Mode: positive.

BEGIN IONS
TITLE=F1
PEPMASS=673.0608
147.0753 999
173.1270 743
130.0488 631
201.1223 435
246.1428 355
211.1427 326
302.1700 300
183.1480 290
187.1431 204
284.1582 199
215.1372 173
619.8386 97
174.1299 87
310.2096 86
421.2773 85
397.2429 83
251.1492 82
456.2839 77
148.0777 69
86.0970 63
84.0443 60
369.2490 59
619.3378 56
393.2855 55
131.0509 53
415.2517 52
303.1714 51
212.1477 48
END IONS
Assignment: By mass alone: 86.0970 C5H12N+, 84.0443 C4H6NO+. It comes off at 289 s.

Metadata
Source given for the study: food metagenome
MS platform: maXis
Preparation in this study: Ethanol extraction of food and beverage samples; C18 reversed-phase UHPLC; Bruker maXis Impact Q-TOF; positive polarity LC-MS/MS with ramped collision energies.
Study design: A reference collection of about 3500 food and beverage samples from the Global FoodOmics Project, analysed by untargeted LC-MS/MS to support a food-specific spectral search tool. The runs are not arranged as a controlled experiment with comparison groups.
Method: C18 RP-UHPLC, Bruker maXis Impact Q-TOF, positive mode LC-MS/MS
Material: food and beverage
Extract: ethanol
Project: Global Foodomics dataset 3500
